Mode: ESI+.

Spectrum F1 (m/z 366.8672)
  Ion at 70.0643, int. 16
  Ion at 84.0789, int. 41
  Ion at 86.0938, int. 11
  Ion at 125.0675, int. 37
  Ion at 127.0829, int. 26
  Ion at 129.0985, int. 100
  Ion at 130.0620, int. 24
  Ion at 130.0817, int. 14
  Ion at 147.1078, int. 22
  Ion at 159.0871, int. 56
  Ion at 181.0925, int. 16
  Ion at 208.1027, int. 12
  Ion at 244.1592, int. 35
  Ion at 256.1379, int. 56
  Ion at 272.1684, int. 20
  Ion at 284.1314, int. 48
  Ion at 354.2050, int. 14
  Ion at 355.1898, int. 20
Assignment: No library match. Formula: undetermined. Low-mass fragments fit 70.0643 C4H8N+. Often a marker: 70.0643 (proline immonium); isomers are possible. tR 3.0 min.

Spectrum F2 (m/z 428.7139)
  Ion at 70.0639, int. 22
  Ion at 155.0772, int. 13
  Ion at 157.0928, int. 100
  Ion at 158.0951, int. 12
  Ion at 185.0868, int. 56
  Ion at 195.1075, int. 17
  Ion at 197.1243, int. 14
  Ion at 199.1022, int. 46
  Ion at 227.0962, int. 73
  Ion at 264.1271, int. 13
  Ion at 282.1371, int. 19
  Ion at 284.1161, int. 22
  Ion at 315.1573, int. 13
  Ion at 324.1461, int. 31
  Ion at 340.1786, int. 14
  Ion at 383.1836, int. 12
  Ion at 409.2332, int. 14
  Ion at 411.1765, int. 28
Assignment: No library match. Formula: undetermined. Low-mass fragments fit 70.0639 C4H8N+. Often a marker: 70.0639 (proline immonium); isomers are possible. tR 3.0 min.

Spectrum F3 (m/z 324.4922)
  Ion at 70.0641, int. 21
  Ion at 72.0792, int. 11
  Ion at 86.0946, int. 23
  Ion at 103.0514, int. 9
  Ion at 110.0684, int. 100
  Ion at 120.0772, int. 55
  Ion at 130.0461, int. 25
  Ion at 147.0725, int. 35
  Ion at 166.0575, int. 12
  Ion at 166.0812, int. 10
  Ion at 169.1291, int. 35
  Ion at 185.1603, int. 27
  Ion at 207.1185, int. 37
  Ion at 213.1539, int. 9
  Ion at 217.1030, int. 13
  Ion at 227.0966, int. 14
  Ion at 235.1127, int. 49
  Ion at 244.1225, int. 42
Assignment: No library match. Formula: undetermined. Low-mass fragments fit 72.0792 C4H10N+, 70.0641 C4H8N+. Often a marker: 70.0641 (proline immonium); isomers are possible. tR 3.1 min.

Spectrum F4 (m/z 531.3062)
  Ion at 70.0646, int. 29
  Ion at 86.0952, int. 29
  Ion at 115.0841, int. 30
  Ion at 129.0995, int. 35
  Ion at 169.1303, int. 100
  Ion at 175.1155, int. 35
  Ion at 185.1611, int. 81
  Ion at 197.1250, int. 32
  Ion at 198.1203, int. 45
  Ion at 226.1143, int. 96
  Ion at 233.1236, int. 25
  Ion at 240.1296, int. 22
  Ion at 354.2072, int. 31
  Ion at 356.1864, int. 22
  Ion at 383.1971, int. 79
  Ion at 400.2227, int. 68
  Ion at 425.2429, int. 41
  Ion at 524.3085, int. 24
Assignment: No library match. Formula: undetermined. Low-mass fragments fit 86.0952 C5H12N+, 70.0646 C4H8N+. Often a marker: 86.0952 (leucine or isoleucine immonium), 70.0646 (proline immonium); isomers are possible. tR 3.2 min.

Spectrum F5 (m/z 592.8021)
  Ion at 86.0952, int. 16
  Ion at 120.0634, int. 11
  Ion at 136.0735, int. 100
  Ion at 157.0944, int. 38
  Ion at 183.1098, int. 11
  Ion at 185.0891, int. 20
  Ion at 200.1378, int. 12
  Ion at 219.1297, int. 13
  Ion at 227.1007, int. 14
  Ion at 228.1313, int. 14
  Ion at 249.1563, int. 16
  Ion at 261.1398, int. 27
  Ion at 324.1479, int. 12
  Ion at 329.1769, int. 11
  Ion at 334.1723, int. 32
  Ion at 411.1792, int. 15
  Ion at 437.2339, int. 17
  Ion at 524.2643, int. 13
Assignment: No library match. Formula: undetermined. Low-mass fragments fit 86.0952 C5H12N+. Often a marker: 86.0952 (leucine or isoleucine immonium); isomers are possible. tR 3.2 min.

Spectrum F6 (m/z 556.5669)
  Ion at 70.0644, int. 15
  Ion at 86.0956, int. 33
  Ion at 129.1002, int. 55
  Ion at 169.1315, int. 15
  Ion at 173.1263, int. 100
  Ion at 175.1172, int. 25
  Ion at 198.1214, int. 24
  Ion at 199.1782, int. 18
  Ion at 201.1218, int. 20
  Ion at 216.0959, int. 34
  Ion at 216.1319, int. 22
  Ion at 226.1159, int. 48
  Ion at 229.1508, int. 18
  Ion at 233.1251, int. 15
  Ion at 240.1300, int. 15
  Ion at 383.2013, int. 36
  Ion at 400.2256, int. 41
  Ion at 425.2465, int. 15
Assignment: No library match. Formula: undetermined. Low-mass fragments fit 86.0956 C5H12N+, 70.0644 C4H8N+. Often a marker: 86.0956 (leucine or isoleucine immonium), 70.0644 (proline immonium); isomers are possible. tR 3.2 min.

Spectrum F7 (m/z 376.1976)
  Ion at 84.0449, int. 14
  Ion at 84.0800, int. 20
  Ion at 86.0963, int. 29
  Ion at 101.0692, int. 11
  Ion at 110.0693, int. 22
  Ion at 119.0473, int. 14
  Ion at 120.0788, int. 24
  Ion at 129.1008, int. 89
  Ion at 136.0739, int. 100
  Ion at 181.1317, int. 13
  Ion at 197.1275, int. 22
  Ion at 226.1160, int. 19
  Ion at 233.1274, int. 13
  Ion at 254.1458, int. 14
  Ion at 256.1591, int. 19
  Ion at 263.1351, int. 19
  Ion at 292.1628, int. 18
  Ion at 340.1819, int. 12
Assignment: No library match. Formula: undetermined. Low-mass fragments fit 101.0692 C4H9N2O+, 86.0963 C5H12N+, 84.0800 C5H10N+, 84.0449 C4H6NO+. Often a marker: 86.0963 (leucine or isoleucine immonium), 84.0800 (lysine or pipecolate immonium); isomers are possible. tR 3.2 min.

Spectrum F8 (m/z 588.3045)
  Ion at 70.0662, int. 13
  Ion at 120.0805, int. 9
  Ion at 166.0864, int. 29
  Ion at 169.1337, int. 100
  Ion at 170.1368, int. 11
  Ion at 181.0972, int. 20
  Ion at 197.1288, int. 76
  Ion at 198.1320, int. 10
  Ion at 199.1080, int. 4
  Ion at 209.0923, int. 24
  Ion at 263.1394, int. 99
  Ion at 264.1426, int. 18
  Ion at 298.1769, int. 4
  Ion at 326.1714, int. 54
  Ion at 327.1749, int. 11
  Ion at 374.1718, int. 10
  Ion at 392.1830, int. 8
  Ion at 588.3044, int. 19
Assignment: Fragment formulas: 263.1394 C14H19N2O3+, 169.1337 C9H17N2O+. Likely CC(C)C(NC(=O)C1CCCN1)C(=O)NC(CCC(=O)O)C(=O)N1CCCC1C(=O)NC(Cc1ccccc1)C(=O)O or a close isomer (C29H41N5O8, [M+H]+). tR 3.3 min.
Chance of each structure for C29H41N5O8 [M+H]+: CC(C)C(NC(=O)C1CCCN1)C(=O)NC(CCC(=O)O)C(=O)N1CCCC1C(=O)NC(Cc1ccccc1)C(=O)O, p=0.80 | something else, p=0.20

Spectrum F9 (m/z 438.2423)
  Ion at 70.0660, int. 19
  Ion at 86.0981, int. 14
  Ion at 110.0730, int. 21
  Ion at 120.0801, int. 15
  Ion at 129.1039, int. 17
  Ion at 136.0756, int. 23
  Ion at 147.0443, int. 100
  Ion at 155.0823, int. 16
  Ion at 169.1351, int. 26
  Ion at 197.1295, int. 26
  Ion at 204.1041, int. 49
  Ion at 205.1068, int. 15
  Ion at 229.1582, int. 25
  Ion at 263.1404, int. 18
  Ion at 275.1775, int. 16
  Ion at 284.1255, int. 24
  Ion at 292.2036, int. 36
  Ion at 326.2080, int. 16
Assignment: Likely formula C21H32N4O6 ([M+H]+, ion C21H33N4O6+). What was isolated is the M+1 isotope of that ion. tR 3.3 min.

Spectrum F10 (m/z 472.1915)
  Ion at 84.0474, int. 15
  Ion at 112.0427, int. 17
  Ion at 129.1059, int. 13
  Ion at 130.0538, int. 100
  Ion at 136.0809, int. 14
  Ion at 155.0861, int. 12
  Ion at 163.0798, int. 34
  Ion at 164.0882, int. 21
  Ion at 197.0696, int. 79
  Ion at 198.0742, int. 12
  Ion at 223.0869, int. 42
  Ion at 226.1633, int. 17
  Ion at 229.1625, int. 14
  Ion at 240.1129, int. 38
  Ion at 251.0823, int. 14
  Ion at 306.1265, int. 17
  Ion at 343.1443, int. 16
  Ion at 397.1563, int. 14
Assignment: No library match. Formula: undetermined. Losses from the precursor: C2H5NO2 to 397.1563. tR 3.6 min.

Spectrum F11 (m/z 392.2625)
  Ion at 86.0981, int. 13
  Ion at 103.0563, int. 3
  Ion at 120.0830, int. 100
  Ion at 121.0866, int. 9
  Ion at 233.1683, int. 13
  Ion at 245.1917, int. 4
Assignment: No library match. Tentative formulas, best first: C23H38NO2S+, score 0.15. tR 3.8 min.

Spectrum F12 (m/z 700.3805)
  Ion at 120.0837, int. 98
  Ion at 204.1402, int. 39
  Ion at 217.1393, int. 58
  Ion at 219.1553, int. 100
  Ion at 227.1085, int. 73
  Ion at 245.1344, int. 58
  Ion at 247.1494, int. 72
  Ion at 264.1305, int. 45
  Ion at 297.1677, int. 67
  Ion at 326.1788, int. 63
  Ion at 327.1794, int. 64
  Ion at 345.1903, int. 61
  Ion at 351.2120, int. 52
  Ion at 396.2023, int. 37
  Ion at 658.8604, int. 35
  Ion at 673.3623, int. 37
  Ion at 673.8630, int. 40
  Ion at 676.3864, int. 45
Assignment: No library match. Formula: undetermined. Losses from the precursor: HCN to 673.3623. tR 4.0 min.

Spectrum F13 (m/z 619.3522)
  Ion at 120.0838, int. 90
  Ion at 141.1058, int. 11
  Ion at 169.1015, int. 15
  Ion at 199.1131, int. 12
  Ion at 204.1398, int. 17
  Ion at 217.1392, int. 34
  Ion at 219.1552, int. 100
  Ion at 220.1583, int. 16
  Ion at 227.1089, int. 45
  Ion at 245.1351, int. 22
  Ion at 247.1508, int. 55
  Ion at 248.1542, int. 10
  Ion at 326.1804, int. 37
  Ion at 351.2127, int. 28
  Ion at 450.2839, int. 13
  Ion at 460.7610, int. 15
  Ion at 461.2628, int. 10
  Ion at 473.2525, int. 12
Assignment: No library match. Formula: undetermined. Low-mass fragments fit 169.1015 C13H13+. tR 4.0 min.

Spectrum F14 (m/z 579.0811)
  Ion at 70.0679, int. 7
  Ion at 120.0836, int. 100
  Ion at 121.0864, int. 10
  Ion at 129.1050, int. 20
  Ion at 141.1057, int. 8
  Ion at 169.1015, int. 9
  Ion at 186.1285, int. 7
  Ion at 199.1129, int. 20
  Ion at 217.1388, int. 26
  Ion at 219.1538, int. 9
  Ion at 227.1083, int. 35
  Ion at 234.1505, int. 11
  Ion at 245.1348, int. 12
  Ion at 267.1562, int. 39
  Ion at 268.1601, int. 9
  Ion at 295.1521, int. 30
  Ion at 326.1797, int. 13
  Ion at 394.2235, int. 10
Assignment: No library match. Formula: undetermined. Low-mass fragments fit 169.1015 C13H13+. tR 4.1 min.

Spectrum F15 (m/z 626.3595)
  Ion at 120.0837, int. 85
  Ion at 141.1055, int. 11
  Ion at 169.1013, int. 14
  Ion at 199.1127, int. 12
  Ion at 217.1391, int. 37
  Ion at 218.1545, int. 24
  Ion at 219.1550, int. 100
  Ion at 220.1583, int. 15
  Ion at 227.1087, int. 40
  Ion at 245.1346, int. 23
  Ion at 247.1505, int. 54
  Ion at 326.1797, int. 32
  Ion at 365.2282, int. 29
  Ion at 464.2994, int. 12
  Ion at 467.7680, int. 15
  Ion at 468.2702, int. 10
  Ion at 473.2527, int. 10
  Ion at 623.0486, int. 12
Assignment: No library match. Formula: undetermined. Low-mass fragments fit 169.1013 C13H13+. tR 4.1 min.

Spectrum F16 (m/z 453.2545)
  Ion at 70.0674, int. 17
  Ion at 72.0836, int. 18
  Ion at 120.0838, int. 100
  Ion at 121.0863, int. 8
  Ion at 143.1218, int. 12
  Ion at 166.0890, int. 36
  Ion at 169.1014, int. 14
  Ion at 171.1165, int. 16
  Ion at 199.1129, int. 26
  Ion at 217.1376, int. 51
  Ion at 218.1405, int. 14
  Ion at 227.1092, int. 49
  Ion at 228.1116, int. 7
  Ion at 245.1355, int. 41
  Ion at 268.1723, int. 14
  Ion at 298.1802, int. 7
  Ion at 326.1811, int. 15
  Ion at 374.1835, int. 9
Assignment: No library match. Formula: undetermined. Low-mass fragments fit 171.1165 C13H15+, 169.1014 C13H13+. tR 4.2 min.

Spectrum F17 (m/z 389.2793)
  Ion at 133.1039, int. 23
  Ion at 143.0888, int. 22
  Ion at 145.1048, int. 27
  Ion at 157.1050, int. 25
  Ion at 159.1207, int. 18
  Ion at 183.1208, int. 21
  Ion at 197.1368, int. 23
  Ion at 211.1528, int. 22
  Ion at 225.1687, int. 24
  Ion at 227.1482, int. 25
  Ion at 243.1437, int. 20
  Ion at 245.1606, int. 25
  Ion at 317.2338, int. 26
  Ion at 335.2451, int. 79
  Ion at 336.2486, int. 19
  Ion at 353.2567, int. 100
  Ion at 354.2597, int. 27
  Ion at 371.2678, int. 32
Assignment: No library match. Formula: undetermined. Losses from the precursor: H2O to 371.2678, 2 H2O to 353.2567, 3 H2O to 335.2451. tR 4.9 min.

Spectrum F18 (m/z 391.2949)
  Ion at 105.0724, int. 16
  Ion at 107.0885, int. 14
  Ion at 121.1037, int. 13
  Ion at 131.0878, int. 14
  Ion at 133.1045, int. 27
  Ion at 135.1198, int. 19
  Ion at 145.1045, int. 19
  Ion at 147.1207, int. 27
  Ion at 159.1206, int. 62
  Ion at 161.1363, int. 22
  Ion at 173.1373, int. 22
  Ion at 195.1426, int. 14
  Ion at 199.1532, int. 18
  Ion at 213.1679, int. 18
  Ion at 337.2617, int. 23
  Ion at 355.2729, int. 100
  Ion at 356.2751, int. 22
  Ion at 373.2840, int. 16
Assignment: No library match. Formula: undetermined. Losses from the precursor: H2O to 373.2840, 2 H2O to 355.2729, 3 H2O to 337.2617. tR 5.0 min.

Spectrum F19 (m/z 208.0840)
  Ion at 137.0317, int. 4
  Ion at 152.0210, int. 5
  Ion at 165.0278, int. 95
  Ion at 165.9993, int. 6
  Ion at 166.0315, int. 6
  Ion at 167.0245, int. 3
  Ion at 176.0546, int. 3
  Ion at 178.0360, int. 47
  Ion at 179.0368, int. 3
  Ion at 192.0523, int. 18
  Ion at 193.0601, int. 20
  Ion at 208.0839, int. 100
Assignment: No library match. Formula: undetermined. tR 5.1 min.

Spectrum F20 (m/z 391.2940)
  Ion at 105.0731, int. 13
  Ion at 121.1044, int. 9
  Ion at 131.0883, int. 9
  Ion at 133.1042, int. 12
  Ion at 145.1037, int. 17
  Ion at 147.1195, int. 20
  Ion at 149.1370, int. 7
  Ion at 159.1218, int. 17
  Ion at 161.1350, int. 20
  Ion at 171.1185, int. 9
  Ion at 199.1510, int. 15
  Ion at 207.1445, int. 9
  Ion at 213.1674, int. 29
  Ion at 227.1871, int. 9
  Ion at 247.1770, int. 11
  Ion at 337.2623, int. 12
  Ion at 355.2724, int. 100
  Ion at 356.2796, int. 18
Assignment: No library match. Formula: undetermined. Losses from the precursor: 2 H2O to 355.2724, 3 H2O to 337.2623. tR 5.2 min.

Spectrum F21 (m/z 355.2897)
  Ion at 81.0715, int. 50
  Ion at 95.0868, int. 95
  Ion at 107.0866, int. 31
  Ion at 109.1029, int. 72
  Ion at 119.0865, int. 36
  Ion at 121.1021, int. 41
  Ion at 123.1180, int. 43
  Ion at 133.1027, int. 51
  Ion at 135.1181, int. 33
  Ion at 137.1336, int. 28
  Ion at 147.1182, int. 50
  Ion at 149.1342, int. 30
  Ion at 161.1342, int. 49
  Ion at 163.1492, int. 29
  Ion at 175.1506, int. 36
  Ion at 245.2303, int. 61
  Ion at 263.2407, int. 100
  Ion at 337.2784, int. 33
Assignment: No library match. Formula: undetermined. Losses from the precursor: H2O to 337.2784. tR 7.6 min.

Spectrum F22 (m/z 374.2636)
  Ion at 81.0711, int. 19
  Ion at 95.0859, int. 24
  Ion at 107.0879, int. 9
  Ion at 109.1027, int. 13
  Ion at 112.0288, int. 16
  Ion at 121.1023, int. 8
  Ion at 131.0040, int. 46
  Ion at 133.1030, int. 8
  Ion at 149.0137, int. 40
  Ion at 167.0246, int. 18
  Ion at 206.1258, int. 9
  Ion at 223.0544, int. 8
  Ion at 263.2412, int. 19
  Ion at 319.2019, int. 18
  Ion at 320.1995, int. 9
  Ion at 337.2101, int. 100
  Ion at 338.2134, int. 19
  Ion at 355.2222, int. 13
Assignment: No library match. Formula: undetermined. Low-mass fragments fit 95.0859 C7H11+. tR 7.6 min.

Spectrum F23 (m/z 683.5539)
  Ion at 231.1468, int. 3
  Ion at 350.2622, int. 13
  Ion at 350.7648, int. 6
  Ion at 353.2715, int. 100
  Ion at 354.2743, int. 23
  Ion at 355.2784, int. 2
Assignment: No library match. Tentative formulas, best first: C39H75N2O7+, score 0.09. tR 8.0 min.

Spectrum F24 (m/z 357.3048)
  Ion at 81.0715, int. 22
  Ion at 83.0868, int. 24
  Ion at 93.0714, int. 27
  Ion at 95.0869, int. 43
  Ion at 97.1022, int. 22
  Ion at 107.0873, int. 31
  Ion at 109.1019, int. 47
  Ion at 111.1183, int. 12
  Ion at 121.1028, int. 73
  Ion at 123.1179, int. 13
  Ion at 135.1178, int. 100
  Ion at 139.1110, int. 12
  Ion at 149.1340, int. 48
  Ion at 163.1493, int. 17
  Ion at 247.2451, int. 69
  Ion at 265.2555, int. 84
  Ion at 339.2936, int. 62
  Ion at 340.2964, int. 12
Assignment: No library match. Formula: undetermined. Losses from the precursor: H2O to 339.2936. tR 8.0 min.

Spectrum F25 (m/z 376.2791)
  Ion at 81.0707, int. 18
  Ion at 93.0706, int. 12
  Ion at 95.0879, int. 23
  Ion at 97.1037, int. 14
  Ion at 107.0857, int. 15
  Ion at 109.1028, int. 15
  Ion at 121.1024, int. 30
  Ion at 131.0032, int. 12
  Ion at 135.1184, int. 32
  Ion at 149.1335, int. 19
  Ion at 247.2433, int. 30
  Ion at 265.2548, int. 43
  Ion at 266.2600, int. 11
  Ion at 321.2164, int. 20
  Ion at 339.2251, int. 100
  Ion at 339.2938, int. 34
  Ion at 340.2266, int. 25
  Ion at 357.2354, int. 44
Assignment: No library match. Formula: undetermined. Low-mass fragments fit 107.0857 C8H11+, 93.0706 C7H9+, 81.0707 C6H9+. tR 8.1 min.

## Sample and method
Organism or sample type: Mus musculus
Mass spectrometer: impact
Method: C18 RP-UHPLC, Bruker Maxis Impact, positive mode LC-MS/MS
